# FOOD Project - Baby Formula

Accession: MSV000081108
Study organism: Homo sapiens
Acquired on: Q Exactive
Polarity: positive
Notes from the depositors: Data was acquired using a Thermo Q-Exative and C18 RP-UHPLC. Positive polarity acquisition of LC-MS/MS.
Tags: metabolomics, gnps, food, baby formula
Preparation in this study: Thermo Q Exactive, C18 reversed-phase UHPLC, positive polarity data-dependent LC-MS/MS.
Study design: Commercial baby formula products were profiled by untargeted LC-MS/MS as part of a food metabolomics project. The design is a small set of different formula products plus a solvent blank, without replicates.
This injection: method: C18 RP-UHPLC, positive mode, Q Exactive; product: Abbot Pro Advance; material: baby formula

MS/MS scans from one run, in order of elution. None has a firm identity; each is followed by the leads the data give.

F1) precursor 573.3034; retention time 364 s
57.070 <11%>[C4H9+] 71.086 <10%>[C5H11+] 81.070 <4%> 83.086 <5%>[C6H11+] 85.101 <8%>[C6H13+] 95.086 <7%>[C7H11+] 98.984 <9%>[H4O4P+] 155.010 <29%>[C3H8O5P+] 313.273 <100%>[C19H37O3+] 314.277 <10%>.
Interpretation: Probably LPI 16:0, C25H49O12P, as [M+H]+. Confidence 0.78.

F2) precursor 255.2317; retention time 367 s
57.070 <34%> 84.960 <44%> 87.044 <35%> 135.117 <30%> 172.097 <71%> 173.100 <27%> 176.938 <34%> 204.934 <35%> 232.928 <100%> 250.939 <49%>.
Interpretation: Composition C16H31O2+; not identified further. Some main peaks are unassigned, so the spectrum may be mixed.

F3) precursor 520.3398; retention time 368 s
60.081 <3%> 86.097 <18%>[C5H12N+] 104.107 <83%>[C5H14NO+] 125.000 <4%> 184.073 <100%>[C5H15NO4P+] 502.329 <8%>[C26H49NO6P+ loss of H2O] 520.343 <12%>[precursor].
Interpretation: Ion C26H51NO7P+, likely [M+H]+ of C26H50NO7P; structure open. Class: Glycerophospholipids. Confidence 0.94.

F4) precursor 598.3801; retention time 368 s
81.070 <22%>[C6H9+] 85.028 <21%>[C4H5O2+] 95.085 <32%>[C7H11+] 109.101 <15%>[C8H13+] 127.039 <25%>[C6H7O3+] 155.010 <23%> 239.236 <15%>[C16H31O+] 339.290 <100%>[C21H39O3+] 383.279 <18%> 401.289 <26%>[C22H41O6+].
Interpretation: [M+NH4]+ of C28H52O12; a weak lead is alpha,alpha'-Trehalose 6-palmitate, CCCCCCCCCCCCCCCC(=O)OCC1OC(OC2OC(CO)C(O)C(O)C2O)C(O)C(O)C1O or something close to it. Confidence 0.50.

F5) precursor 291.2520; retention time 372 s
57.070 <27%>[C4H9+] 71.086 <27%>[C5H11+] 80.948 <4%> 85.101 <24%>[C6H13+] 89.060 <100%> 95.046 <4%> 133.086 <13%> 151.097 <32%>[C6H15O4+] 176.104 <3%> 270.112 <4%>.
Interpretation: [M+H]+ of C16H34O4; probably 2-[2-(2-decoxyethoxy)ethoxy]ethanol, CCCCCCCCCCOCCOCCOCCO or a near isomer. Class: Organooxygen compounds. Confidence 0.73.
Candidates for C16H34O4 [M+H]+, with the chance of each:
2-[2-(2-decoxyethoxy)ethoxy]ethanol, CCCCCCCCCCOCCOCCOCCO: 73%
not listed: 27%

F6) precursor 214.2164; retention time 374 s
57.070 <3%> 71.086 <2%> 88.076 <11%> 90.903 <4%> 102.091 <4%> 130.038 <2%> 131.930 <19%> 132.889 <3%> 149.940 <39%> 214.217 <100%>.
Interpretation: Ion C13H28NO+, likely [M+H]+ of C13H27NO; structure open.

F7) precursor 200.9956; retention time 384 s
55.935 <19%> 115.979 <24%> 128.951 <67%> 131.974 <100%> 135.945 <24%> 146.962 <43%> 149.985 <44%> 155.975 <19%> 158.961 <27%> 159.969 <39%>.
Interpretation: Likely inorganic or metal-containing ion. Confidence 0.80.

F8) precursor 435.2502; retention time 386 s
67.055 <19%>[C5H7+] 81.070 <39%>[C6H9+] 95.085 <43%>[C7H11+] 98.984 <36%>[H4O4P+] 109.101 <26%>[C8H13+] 123.117 <18%>[C9H15+] 155.010 <100%>[C3H8O5P+] 245.226 <19%>[C18H29+] 263.236 <50%>[C18H31O+] 337.273 <49%>[C21H37O3+ loss of H3PO4].
Interpretation: Tentatively the lipid LPA 18:2 (C21H39O7P, [M+H]+). Confidence 0.50.

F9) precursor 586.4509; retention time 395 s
57.070 <11%>[C4H9+] 71.086 <8%>[C5H11+] 73.065 <7%>[C4H9O+] 85.101 <22%>[C6H13+] 89.060 <100%>[C4H9O2+] 117.091 <6%>[C6H13O2+] 133.086 <51%>[C6H13O3+] 177.113 <8%>[C8H17O4+] 315.277 <6%> 358.239 <7%>.
Interpretation: [M+NH4]+ of C29H60O10; a weak lead is CCCCCCCCCCCOCCOCCOCCOCCOCCOCCOCCOCCOCCO or something close to it. Class: Organooxygen compounds. Confidence 0.52.
Candidates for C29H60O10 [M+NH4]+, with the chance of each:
CCCCCCCCCCCOCCOCCOCCOCCOCCOCCOCCOCCOCCO: 52%
not listed: 48%

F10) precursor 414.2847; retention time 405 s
57.070 <22%>[C4H9+] 71.086 <18%>[C5H11+] 85.101 <11%>[C6H13+] 95.085 <20%>[C7H11+] 96.044 <14%>[C5H6NO+] 128.034 <23%>[C5H6NO3+] 140.034 <100%>[C6H6NO3+] 158.045 <56%>[C6H8NO4+] 176.055 <31%>[C6H10NO5+] 348.254 <21%>[C21H34NO3+ loss of CH6O3].
Interpretation: Ion C22H40NO6+, likely [M+H]+ of C22H39NO6; structure open. Confidence 0.76.

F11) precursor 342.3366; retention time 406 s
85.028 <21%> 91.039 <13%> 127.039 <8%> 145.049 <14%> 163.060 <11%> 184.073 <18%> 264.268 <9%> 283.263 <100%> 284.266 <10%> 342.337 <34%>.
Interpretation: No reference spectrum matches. Candidate ion formulas, none certain: C21H44NO2+, score 0.19. Neutral losses: C3H9N to 283.263. Small ions: 91.039 C3H7O3+, 85.028 C4H5O2+.

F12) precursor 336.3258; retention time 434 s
67.055 <51%>[C5H7+] 69.070 <92%>[C5H9+] 80.948 <73%> 81.070 <95%>[C6H9+] 83.086 <81%>[C6H11+] 95.086 <100%>[C7H11+] 97.101 <73%>[C7H13+] 109.101 <69%>[C8H13+] 301.289 <46%>[C22H37+ loss of H2O + NH3] 319.299 <72%>[C22H39O+ loss of NH3].
Interpretation: Tentatively the lipid FA 22:2 amide (C22H41NO, [M+H]+). Confidence 0.89.

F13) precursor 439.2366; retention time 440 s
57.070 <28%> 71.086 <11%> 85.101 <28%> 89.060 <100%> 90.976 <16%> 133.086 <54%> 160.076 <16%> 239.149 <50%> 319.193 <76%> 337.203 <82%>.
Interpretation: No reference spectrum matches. No formula scored well. Small ions: 89.060 C4H9O2+, 85.101 C6H13+, 71.086 C5H11+, 57.070 C4H9+.

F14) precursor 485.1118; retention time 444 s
57.070 <15%>[C4H9+] 68.941 <3%> 71.086 <13%>[C5H11+] 81.070 <3%>[C6H9+] 85.101 <13%>[C6H13+] 86.078 <4%> 95.085 <12%>[C7H11+] 133.086 <5%> 365.104 <4%> 485.112 <100%>[precursor].
Interpretation: Tentative composition C23H21F3N2NaO3S+. This ion alone may not settle the call. Confidence 0.87.

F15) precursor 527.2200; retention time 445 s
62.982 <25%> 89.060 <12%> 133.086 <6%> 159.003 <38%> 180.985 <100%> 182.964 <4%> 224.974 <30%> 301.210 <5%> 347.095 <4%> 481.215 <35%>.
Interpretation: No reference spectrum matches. No formula scored well. Neutral losses: CH2O2 to 481.215. Small ions: 133.086 C6H13O3+, 89.060 C4H9O2+.

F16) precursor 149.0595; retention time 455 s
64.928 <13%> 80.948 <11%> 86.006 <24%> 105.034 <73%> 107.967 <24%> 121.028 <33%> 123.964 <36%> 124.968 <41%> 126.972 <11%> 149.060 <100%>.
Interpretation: Ion C9H9O2+, likely [M+H]+ of C9H8O2; structure open.

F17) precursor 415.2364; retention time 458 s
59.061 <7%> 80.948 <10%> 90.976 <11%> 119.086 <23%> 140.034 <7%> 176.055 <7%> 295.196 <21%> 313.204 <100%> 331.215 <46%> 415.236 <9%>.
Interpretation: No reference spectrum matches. No formula scored well. Small ions: 140.034 C6H6NO3+, 119.086 C9H11+, 59.061 C2H7N2+.

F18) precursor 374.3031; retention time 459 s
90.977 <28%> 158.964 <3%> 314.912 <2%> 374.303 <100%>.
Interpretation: Tentative composition C22H41NNaO2+. This ion alone may not settle the call.

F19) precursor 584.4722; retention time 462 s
57.070 <24%>[C4H9+] 71.086 <25%>[C5H11+] 73.065 <4%> 85.101 <13%>[C6H13+] 87.044 <5%>[C4H7O2+] 89.060 <100%>[C4H9O2+] 117.091 <4%> 133.086 <40%>[C6H13O3+] 177.111 <4%>[C8H17O4+] 371.228 <4%>.
Interpretation: [M+NH4]+ of C30H62O9; a weak lead is CCCCCCCCCCCCCCOCCOCCOCCOCCOCCOCCOCCOCCO or something close to it. Class: Organooxygen compounds. Confidence 0.60.
Candidates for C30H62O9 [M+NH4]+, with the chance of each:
CCCCCCCCCCCCCCOCCOCCOCCOCCOCCOCCOCCOCCO: 60%
not listed: 40%

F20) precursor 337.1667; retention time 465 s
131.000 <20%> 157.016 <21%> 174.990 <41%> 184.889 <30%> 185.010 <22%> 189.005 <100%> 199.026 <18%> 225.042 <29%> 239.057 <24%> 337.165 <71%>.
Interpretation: Likely metal adduct ion. Confidence 0.88.

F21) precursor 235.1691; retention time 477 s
57.070 <24%>[C4H9+] 73.029 <10%>[C3H5O2+] 110.918 <5%> 179.105 <17%> 235.169 <100%>[precursor].
Interpretation: [M+H]+ of C15H22O2; a weak lead is 3,5-Ditert-butyl-4-hydroxybenzaldehyde, CC(C)(C)c1cc(C=O)cc(C(C)(C)C)c1O or something close to it. Confidence 0.52.
Candidates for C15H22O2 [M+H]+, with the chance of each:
3,5-Ditert-butyl-4-hydroxybenzaldehyde, CC(C)(C)c1cc(C=O)cc(C(C)(C)C)c1O: 42%
3,5-Di-tert-butylsalicylaldehyde, CC(C)(C)c1cc(C=O)c(O)c(C(C)(C)C)c1: 13%
not listed: 45%

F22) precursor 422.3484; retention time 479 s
57.070 <46%>[C4H9+] 71.086 <18%>[C5H11+] 73.029 <42%>[C3H5O2+] 85.101 <14%>[C6H13+] 89.060 <62%> 133.086 <27%> 156.138 <42%>[C9H18NO+] 195.122 <33%>[C8H19O5+] 365.105 <100%> 377.328 <13%>[C21H45O5+ loss of CH3NO].
Interpretation: Composition C22H48NO6+; not identified further. Class: Carboxylic acids and derivatives. Confidence 0.93.

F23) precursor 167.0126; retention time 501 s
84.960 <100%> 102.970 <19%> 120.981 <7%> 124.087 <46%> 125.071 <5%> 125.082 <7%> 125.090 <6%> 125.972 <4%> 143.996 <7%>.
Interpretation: Reads as calcium adduct ion (CaC5H7N2O2+). Confidence 0.89.

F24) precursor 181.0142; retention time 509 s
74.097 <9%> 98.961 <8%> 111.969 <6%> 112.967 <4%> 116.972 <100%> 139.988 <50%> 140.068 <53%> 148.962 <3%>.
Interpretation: Likely inorganic or metal-containing ion. Confidence 0.80.

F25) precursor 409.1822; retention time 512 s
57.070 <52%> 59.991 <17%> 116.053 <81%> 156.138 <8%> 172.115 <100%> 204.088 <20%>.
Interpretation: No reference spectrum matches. No formula scored well. Small ions: 156.138 C9H18NO+, 57.070 C4H9+.

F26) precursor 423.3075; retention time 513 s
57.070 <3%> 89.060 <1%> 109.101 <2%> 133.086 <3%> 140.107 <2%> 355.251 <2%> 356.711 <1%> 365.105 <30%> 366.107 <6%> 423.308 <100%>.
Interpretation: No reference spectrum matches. No formula scored well. Small ions: 140.107 C8H14NO+, 133.086 C6H13O3+, 109.101 C8H13+, 89.060 C4H9O2+, 57.070 C4H9+.

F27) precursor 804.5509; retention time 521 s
67.054 <11%>[C5H7+] 69.070 <3%> 81.070 <16%>[C6H9+] 86.096 <50%>[C5H12N+] 95.085 <16%>[C7H11+] 146.982 <100%>[C2H5NaO4P+] 184.073 <26%> 576.826 <3%> 621.486 <16%> 726.302 <3%>.
Interpretation: Tentative composition C44H80NNaO8P+. Class: Glycerophospholipids. Confidence 0.62.

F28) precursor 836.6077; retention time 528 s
60.045 <11%>[C2H6NO+] 81.070 <10%>[C6H9+] 95.085 <10%>[C7H11+] 163.207 <8%> 238.254 <14%> 256.263 <65%>[C16H34NO+] 274.273 <14%>[C16H36NO2+] 494.491 <100%>[C32H64NO2+] 495.495 <12%> 512.503 <54%>[C32H66NO3+].
Interpretation: Probably Hex2Cer 32:0;O2, C44H85NO13, as [M+H]+. Confidence 0.70.

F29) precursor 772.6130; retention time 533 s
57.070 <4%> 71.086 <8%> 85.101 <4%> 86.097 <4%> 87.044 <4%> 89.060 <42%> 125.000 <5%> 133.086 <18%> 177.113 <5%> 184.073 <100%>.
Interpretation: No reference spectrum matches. No formula scored well. Small ions: 133.086 C6H13O3+, 89.060 C4H9O2+, 71.086 C5H11+.

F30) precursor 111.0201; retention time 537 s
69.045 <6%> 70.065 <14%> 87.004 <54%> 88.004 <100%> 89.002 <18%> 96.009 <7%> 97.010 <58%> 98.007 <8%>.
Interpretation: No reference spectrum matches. No formula scored well.
